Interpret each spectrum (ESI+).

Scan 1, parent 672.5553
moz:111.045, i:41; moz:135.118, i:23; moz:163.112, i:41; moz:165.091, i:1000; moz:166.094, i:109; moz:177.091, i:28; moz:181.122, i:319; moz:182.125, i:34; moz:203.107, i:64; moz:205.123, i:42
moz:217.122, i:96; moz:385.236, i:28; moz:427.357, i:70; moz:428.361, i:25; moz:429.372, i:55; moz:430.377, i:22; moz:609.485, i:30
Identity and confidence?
Tentative composition C42H74NO5+. This scan alone may not settle the call. Confidence 0.79. It comes off at 9.6 min.
Fragment ions: 111.045 C6H7O2+ | 163.112 C11H15O+ | 165.091 C10H13O2+ | 181.122 C11H17O2+ | 203.107 C13H15O2+ | 205.123 C13H17O2+ | 217.122 C14H17O2+ | 427.357 C29H47O2+ | 429.372 C29H49O2+

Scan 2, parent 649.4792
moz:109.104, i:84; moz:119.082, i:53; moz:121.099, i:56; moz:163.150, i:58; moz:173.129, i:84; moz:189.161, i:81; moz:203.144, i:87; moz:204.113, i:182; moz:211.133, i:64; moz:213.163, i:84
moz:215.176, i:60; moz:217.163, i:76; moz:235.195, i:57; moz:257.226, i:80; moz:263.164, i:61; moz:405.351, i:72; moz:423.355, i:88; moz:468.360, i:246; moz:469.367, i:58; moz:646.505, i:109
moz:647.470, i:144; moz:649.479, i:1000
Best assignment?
Tentative composition C40H66NaO5+. Another ion of the same compound would help confirm this. Confidence 0.58. It comes off at 9.6 min.
Fragment ions: 211.133 C12H19O3+ | 213.163 C16H21+ | 257.226 C19H29+ | 263.164 C16H23O3+ | 405.351 C30H45+ | 468.360 C31H48O3+• | 649.479 precursor

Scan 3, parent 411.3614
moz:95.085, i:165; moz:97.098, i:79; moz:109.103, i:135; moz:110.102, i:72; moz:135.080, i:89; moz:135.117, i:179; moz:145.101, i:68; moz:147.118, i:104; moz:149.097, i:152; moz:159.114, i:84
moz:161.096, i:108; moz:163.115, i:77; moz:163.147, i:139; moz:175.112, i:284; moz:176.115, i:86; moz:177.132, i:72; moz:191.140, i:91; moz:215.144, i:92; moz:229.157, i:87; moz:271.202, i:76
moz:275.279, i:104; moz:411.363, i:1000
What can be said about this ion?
Ion formula C29H47O+; adduct and structure open. It comes off at 9.6 min.

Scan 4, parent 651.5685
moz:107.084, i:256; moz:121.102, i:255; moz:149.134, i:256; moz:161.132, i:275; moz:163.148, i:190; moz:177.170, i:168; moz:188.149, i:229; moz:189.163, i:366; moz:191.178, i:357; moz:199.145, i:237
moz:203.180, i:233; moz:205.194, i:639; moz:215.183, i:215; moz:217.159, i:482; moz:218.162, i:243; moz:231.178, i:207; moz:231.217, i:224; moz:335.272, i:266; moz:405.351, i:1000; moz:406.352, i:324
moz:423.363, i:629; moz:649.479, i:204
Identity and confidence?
Tentative composition C44H75O3+. It comes off at 9.7 min.

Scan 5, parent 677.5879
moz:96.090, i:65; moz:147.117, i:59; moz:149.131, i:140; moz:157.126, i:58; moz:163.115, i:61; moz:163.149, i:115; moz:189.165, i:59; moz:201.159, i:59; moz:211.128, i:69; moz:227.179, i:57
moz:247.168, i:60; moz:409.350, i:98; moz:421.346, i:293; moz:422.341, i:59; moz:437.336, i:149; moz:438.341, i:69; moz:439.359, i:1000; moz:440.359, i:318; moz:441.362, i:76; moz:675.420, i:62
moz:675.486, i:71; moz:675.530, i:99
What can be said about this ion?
Tentative composition C46H77O3+. Confidence 0.52. It comes off at 9.7 min.
Fragment ions: 147.117 C11H15+ | 163.149 C12H19+ | 227.179 C17H23+ | 247.168 C16H23O2+ | 421.346 C30H45O+ | 439.359 C30H47O2+

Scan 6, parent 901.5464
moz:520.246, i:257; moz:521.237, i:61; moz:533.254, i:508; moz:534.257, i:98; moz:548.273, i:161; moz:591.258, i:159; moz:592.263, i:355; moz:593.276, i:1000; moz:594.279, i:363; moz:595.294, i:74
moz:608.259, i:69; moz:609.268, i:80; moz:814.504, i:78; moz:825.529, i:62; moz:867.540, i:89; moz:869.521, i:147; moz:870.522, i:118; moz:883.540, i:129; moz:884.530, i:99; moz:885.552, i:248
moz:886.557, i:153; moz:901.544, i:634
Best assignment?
Tentative composition C55H73N4O7+. This scan alone may not settle the call. Confidence 0.82. It comes off at 9.7 min.
Fragment ions: 521.237 C28H33N4O6+ | 548.273 C31H38N3O6+ | 591.258 C35H35N4O5+ | 593.276 C35H37N4O5+ | 609.268 C35H37N4O6+ | 814.504 C53H68NO6+ loss of C2H5N3O | 825.529 C53H69N4O4+ loss of C2H4O3 | 869.521 C54H69N4O6+ loss of CH4O | 883.540 C55H71N4O6+ loss of H2O | 901.544 precursor

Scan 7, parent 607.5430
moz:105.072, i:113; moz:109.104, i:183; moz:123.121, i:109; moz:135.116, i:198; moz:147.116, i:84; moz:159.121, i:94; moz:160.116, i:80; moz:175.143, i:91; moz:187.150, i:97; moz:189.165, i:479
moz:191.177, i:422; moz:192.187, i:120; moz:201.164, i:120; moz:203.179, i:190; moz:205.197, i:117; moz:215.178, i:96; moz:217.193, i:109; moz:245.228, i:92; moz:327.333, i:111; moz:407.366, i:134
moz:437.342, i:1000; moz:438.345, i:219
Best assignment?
Fragments with one fitting formula: 147.116 C11H15+, 135.116 C10H15+. Formula: undetermined. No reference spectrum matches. It comes off at 9.8 min.

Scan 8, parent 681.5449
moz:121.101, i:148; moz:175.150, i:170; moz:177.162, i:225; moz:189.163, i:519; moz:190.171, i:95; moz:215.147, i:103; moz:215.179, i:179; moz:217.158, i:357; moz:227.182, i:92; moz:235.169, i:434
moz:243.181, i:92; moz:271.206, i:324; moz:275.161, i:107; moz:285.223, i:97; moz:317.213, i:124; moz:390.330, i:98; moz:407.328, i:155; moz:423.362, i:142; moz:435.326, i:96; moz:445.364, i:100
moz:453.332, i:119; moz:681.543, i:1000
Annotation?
Tentative composition C44H73O5+. It comes off at 9.8 min.

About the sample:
Sample origin: Atta texana
Acquired on: maXis
Sample: material: fungus garden; method: C18 reversed phase LC, maXis Q-TOF, ESI positive; setting: fungus garden layer D; extract: dichloromethane-methanol (2:1)
Dataset: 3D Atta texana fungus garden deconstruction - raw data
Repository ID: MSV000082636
